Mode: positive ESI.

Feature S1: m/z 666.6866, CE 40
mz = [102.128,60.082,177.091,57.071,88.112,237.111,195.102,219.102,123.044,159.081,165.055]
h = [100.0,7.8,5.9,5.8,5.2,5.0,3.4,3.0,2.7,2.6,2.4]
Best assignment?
Low-mass fragments fit 102.128 C6H16N+, 88.112 C5H14N+, 60.082 C3H10N+. Ranked ion formulas (unconfirmed): C42H88N3O2+, score 0.13. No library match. The spectrum may be mixed. Retention time: 6.9 min.

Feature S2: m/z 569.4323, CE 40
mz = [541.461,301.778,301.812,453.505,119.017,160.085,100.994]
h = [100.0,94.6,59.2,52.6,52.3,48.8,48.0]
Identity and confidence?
The ion is C35H62KO3+. Another ion of the same compound would help confirm this. Much of the strong signal is not assigned to this ion. Retention time: 6.9 min.

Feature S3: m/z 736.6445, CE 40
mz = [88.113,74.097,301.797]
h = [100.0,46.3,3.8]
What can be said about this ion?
Best ion formula, uncertain: C45H86NO6+. Retention time: 7.0 min.

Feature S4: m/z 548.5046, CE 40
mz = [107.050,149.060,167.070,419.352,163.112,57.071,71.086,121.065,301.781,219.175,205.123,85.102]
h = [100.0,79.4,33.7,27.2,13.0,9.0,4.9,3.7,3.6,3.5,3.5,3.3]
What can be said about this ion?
[M+NH4]+ of C35H62O3; probably Irganox 1076, CCCCCCCCCCCCCCCCCCOC(=O)CCc1cc(C(C)(C)C)c(O)c(C(C)(C)C)c1 or a near isomer. Likely class: Fatty Acyls. Retention time: 6.9 min.
Possible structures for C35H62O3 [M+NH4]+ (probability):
Irganox 1076, CCCCCCCCCCCCCCCCCCOC(=O)CCc1cc(C(C)(C)C)c(O)c(C(C)(C)C)c1 (0.82)
not listed (0.18)

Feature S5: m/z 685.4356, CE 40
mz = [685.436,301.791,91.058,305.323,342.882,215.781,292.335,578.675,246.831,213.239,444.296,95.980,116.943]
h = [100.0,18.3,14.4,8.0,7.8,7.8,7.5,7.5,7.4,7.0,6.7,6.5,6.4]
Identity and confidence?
The ion is C42H63NaO4P+. Another ion of the same compound would help confirm this. Retention time: 7.0 min.

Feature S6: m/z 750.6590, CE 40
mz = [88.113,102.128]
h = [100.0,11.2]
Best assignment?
Best ion formula, uncertain: C46H88NO6+. Likely class: Glycerolipids. The spectrum may be mixed. Retention time: 6.9 min.

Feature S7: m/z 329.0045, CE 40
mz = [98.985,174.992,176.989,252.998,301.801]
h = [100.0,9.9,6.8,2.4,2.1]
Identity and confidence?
Best ion formula, uncertain: C9H19Cl3O4P+. What was isolated is the M+2 isotope of that ion. Retention time: 6.9 min.

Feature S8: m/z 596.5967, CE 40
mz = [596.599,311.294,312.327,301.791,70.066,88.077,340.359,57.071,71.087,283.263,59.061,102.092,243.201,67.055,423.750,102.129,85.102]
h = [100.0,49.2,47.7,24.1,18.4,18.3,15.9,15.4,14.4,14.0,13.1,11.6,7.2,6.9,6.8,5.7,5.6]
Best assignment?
Main product ions: 340.359 C22H46NO+, 71.087 C5H11+, 57.071 C4H9+. The ion is C38H78NO3+. Retention time: 7.0 min.

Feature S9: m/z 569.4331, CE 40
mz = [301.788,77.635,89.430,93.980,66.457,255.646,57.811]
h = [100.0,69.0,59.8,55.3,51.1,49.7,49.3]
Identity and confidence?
The ion is C35H62KO3+. Another ion of the same compound would help confirm this. Much of the strong signal is not assigned to this ion. Retention time: 7.0 min.

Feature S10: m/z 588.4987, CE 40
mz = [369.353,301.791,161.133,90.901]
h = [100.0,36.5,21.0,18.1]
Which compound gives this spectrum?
Likely formula C37H62O4 ([M+NH4]+, ion C37H66NO4+). Likely class: Steroids and steroid derivatives. Retention time: 6.9 min.
Possible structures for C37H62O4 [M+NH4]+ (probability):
CC(C)CCCC(C)C1CCC2C3CC=C4CC(OC(=O)CCCCCCCCC(=O)O)CCC4(C)C3CCC12C (0.43)
CCOC(C)(C)CC(=O)CCC(=O)OC1CCC2(C)C(=CCC3C2CCC2(C)C(C(C)CCCC(C)C)CCC32)C1 (0.16)
COCC(=O)CC(CC(C)C)C(=O)OC1CCC2(C)C(=CCC3C2CCC2(C)C(C(C)CCCC(C)C)CCC32)C1 (0.10)
CCCOCCCC(=O)CCC(=O)OC1CCC2(C)C(=CCC3C2CCC2(C)C(C(C)CCCC(C)C)CCC32)C1 (0.04)
not listed (0.27)

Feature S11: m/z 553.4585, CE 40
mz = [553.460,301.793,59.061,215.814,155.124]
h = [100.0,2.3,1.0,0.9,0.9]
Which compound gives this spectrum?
The ion is C35H62NaO3+. Another ion of the same compound would help confirm this. Retention time: 6.9 min.

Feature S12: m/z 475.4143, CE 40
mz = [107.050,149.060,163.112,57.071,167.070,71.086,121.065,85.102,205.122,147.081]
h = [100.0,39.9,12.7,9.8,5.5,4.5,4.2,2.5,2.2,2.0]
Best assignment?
[M+H]+ of C31H54O3; a weak lead is octadecyl 3-(3-tert-butyl-4-hydroxyphenyl)propanoate, CCCCCCCCCCCCCCCCCCOC(=O)CCc1ccc(O)c(C(C)(C)C)c1 or something close to it. Retention time: 6.9 min.
Possible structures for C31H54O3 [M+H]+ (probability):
octadecyl 3-(3-tert-butyl-4-hydroxyphenyl)propanoate, CCCCCCCCCCCCCCCCCCOC(=O)CCc1ccc(O)c(C(C)(C)C)c1 (0.48)
tetradecyl 3-(3,5-ditert-butyl-4-hydroxyphenyl)propanoate, CCCCCCCCCCCCCCOC(=O)CCc1cc(C(C)(C)C)c(O)c(C(C)(C)C)c1 (0.04)
not listed (0.48)

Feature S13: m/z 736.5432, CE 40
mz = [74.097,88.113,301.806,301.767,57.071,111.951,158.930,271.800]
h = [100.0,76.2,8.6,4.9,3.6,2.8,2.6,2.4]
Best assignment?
Low-mass fragments fit 88.113 C5H14N+, 74.097 C4H12N+. Ranked ion formulas (unconfirmed): C46H75NO4P+, score 0.15. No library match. Retention time: 7.1 min.

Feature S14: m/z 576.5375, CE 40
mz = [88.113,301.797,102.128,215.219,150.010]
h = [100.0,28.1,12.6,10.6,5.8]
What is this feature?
Low-mass fragments fit 102.128 C6H16N+, 88.113 C5H14N+. No formula scored well. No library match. Retention time: 6.9 min.

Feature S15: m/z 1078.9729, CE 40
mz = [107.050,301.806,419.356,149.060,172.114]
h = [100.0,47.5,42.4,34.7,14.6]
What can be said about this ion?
[2M+NH4]+ of C35H62O3; probably Irganox 1076, CCCCCCCCCCCCCCCCCCOC(=O)CCc1cc(C(C)(C)C)c(O)c(C(C)(C)C)c1 or a near isomer. Another ion of the same compound would help confirm this. Retention time: 6.9 min.

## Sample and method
Instrument: Thermo Q Exactive HF hybrid Orbitrap
Sample metadata: run type: blank
Title: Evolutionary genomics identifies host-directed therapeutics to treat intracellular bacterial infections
